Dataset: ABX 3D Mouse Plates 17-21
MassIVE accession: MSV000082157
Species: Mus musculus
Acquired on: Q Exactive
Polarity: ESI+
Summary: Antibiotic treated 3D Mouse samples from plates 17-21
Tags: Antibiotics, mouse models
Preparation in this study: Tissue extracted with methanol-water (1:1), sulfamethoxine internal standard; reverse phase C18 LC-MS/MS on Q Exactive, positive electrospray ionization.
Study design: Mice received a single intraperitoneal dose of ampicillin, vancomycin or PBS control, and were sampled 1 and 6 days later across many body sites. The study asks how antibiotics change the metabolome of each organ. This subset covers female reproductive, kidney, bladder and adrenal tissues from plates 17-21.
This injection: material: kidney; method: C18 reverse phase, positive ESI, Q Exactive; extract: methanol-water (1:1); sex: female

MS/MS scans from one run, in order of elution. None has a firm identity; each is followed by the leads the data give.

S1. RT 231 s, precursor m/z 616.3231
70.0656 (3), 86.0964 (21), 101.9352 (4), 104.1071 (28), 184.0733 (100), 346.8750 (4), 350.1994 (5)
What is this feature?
A weak lead: LPC 22:6;O3, C30H50NO10P, [M+H]+.
Peak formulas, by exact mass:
  184.0733 = C5H15NO4P+
  104.1071 = C5H14NO+
  86.0964 = C5H12N+

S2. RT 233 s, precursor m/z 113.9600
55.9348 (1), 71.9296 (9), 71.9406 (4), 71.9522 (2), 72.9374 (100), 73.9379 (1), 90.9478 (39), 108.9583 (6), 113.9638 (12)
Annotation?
Reads as inorganic or metal-containing ion.

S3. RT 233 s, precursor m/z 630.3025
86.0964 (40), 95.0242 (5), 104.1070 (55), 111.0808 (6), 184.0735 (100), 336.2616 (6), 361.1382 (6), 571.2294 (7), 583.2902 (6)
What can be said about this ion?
Small ions: 111.0808 C7H11O+, 104.1070 C5H14NO+, 95.0242 C4H3N2O+, 86.0964 C5H12N+. Formula candidates: C32H44N3O10+, score 0.14.

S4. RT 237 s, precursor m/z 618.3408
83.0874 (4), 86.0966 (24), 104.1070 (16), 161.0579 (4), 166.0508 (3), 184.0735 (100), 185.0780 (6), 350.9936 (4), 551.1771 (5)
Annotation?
Small ions: 104.1070 C5H14NO+, 86.0966 C5H12N+. Formula candidates: C35H49NNaO7+, score 0.09.

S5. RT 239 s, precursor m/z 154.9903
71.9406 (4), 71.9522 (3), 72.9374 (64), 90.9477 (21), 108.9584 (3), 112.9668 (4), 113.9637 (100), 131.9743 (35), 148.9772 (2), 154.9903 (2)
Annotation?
Reads as inorganic or metal-containing ion.

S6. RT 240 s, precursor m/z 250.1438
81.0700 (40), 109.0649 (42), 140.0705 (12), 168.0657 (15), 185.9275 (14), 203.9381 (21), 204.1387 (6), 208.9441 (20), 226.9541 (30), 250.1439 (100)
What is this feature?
The ion is C14H20NO3+. A better scan would help confirm this.
Peak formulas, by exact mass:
  250.1439 = C14H20NO3+ precursor
  204.1387 = C13H18NO+ (CH2O2 lost)
  168.0657 = C8H10NO3+ (C6H10 lost)
  140.0705 = C7H10NO2+
  109.0649 = C7H9O+
  81.0700 = C6H9+

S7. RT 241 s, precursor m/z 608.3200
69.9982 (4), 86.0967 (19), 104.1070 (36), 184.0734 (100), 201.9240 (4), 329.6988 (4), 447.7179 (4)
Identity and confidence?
Formula candidates: C28H51NO11P+, score 0.61; C33H47NNaO8+, score 0.16. Top candidate: [M+H]+ of C28H50NO11P. Under C28H51NO11P+: fragments: 184.0734 C5H15NO4P+, 104.1070 C5H14NO+, 86.0967 C5H12N+.

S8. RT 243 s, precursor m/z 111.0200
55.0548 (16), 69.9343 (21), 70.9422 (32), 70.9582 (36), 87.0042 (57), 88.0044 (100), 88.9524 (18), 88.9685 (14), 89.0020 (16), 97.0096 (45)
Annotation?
Not annotated.

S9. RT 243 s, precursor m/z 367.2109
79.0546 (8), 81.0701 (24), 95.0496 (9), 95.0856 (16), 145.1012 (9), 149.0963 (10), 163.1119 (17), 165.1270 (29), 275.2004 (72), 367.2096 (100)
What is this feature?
Tentative composition C20H31O6+. Another ion of the same compound would help confirm this.
Peak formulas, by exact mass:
  367.2096 = C20H31O6+ precursor
  275.2004 = C18H27O2+ (C2H4O4 lost)
  165.1270 = C11H17O+
  163.1119 = C11H15O+
  149.0963 = C10H13O+
  145.1012 = C11H13+
  95.0856 = C7H11+
  95.0496 = C6H7O+
  81.0701 = C6H9+
  79.0546 = C6H7+

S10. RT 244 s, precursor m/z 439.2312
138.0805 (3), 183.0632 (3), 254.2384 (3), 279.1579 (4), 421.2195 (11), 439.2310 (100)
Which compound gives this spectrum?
Ion C21H36NaO8+, likely [M+Na]+ of C21H36O8; structure open. A better scan would help confirm this.
Peak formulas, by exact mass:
  439.2310 = C21H36NaO8+ precursor
  421.2195 = C21H34NaO7+ (H2O lost)
  183.0632 = C7H12NaO4+

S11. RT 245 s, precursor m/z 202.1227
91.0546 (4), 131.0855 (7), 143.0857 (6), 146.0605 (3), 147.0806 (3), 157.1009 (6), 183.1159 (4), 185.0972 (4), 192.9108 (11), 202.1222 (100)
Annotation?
The ion is C13H16NO+.

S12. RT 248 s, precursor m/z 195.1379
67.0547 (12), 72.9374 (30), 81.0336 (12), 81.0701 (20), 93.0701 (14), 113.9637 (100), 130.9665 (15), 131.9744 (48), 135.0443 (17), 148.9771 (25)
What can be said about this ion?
Ion C12H19O2+, likely [M+H]+ of C12H18O2; structure open. Some main peaks are unassigned, so the spectrum may be mixed.

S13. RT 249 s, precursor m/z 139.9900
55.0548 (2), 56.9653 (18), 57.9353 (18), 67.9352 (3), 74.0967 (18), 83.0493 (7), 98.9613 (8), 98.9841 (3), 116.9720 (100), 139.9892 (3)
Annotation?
Reads as inorganic or metal-containing ion.

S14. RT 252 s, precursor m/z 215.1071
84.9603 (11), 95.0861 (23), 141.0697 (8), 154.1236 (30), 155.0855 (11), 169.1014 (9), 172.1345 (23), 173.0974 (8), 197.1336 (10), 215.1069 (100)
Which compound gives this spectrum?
The ion is C14H15O2+. A better scan would help confirm this.

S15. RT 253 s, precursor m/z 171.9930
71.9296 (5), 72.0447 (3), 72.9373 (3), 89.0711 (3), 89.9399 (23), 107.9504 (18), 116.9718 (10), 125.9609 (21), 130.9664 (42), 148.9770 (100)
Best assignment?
Reads as inorganic or metal-containing ion.

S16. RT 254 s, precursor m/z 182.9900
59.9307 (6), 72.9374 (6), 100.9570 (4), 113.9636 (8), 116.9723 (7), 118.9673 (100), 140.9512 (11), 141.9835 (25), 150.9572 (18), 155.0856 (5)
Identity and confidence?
Reads as inorganic or metal-containing ion.

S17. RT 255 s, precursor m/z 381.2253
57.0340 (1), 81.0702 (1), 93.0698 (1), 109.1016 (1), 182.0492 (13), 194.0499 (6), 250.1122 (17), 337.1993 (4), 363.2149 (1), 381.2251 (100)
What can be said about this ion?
Small ions: 109.1016 C8H13+, 93.0698 C7H9+, 81.0702 C6H9+, 57.0340 C3H5O+.

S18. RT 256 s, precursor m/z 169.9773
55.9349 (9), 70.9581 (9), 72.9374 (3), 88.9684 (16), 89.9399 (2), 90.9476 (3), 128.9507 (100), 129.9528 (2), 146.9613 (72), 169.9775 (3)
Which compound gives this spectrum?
Reads as inorganic or metal-containing ion.

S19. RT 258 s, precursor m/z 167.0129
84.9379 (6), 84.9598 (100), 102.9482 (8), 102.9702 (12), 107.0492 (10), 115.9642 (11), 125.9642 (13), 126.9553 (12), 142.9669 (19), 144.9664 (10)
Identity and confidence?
Reads as inorganic or metal-containing ion.

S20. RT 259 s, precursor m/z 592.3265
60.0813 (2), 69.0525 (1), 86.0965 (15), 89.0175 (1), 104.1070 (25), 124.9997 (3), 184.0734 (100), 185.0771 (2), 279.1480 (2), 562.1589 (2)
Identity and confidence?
Tentative composition C28H51NO10P+. A better scan would help confirm this.
Peak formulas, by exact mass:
  184.0734 = C5H15NO4P+
  104.1070 = C5H14NO+
  86.0965 = C5H12N+

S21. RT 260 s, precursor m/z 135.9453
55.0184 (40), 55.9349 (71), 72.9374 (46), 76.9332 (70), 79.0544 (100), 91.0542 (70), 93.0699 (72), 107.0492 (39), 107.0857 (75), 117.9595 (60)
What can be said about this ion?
Reads as inorganic or metal-containing ion.

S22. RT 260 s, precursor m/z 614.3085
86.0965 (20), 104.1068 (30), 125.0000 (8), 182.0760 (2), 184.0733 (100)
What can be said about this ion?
Tentative composition C30H49NO10P+.
Peak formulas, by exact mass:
  184.0733 = C5H15NO4P+
  125.0000 = C2H6O4P+
  104.1068 = C5H14NO+
  86.0965 = C5H12N+

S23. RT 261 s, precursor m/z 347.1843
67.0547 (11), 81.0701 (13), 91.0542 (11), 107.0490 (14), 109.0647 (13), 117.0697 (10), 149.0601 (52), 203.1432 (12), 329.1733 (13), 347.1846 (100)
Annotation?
Tentative composition C20H27O5+.
Peak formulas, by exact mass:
  347.1846 = C20H27O5+ precursor
  203.1432 = C14H19O+
  149.0601 = C9H9O2+
  117.0697 = C9H9+
  109.0647 = C7H9O+
  107.0490 = C7H7O+
  91.0542 = C7H7+
  81.0701 = C6H9+
  67.0547 = C5H7+

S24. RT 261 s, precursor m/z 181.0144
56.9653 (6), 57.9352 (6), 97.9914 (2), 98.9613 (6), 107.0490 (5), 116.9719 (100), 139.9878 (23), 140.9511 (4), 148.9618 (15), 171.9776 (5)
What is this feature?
Reads as inorganic or metal-containing ion.

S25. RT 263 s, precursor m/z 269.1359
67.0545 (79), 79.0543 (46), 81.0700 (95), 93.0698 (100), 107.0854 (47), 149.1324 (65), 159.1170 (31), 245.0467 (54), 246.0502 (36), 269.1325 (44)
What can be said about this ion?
Small ions: 159.1170 C12H15+, 107.0854 C8H11+, 93.0698 C7H9+, 81.0700 C6H9+, 79.0543 C6H7+, 67.0545 C5H7+. Formula candidates: C18H21S+, score 0.13.

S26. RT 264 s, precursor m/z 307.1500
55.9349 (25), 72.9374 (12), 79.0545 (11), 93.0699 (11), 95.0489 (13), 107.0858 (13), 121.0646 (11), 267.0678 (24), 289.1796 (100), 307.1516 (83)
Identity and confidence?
Small ions: 121.0646 C8H9O+, 107.0858 C8H11+, 95.0489 C6H7O+, 93.0699 C7H9+, 79.0545 C6H7+.

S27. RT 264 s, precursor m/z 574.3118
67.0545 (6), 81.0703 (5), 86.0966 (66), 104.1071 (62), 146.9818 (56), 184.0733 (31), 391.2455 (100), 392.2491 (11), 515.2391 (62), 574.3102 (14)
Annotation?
A weak lead: LPC 18:2;O2, C26H50NO9P, [M+Na]+.
Peak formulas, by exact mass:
  574.3102 = C26H50NNaO9P+ precursor
  515.2391 = C23H41NaO9P+ (C3H9N lost)
  391.2455 = C21H36NaO5+
  146.9818 = C2H5NaO4P+
  104.1071 = C5H14NO+
  86.0966 = C5H12N+
  81.0703 = C6H9+
  67.0545 = C5H7+

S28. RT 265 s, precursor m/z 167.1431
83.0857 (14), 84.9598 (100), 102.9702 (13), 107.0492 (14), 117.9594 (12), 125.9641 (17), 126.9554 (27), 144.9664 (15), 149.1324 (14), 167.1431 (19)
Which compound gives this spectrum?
The ion is C11H19O+. Some main peaks are unassigned, so the spectrum may be mixed.

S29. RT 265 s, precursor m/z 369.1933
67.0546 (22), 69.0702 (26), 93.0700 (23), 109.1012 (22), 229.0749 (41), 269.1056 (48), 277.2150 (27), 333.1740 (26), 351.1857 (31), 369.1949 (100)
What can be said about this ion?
Small ions: 109.1012 C8H13+, 93.0700 C7H9+, 69.0702 C5H9+, 67.0546 C5H7+.

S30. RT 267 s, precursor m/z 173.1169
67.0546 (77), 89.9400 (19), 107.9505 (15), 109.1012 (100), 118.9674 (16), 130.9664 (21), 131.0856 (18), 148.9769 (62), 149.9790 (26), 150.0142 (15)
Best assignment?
Ion C9H17O3+, likely [M+H]+ of C9H16O3; structure open.

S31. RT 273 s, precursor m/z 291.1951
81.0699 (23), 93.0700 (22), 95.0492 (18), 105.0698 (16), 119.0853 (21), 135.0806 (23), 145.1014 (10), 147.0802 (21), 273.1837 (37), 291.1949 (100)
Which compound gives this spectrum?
The ion is C18H27O3+.
Peak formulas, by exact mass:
  291.1949 = C18H27O3+ precursor
  147.0802 = C10H11O+
  145.1014 = C11H13+
  135.0806 = C9H11O+
  119.0853 = C9H11+
  105.0698 = C8H9+
  95.0492 = C6H7O+
  93.0700 = C7H9+
  81.0699 = C6H9+

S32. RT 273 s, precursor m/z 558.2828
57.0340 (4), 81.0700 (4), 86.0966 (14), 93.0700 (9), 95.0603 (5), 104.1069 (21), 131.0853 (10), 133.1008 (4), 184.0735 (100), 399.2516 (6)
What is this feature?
Small ions: 131.0853 C10H11+, 104.1069 C5H14NO+, 93.0700 C7H9+, 86.0966 C5H12N+.

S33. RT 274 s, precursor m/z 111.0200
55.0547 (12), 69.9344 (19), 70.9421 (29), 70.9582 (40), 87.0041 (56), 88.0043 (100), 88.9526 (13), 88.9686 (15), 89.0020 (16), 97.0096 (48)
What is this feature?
Unassigned.

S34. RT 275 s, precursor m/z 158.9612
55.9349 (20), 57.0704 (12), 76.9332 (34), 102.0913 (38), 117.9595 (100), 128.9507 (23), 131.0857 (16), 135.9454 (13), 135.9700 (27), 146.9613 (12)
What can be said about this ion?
Reads as inorganic or metal-containing ion.
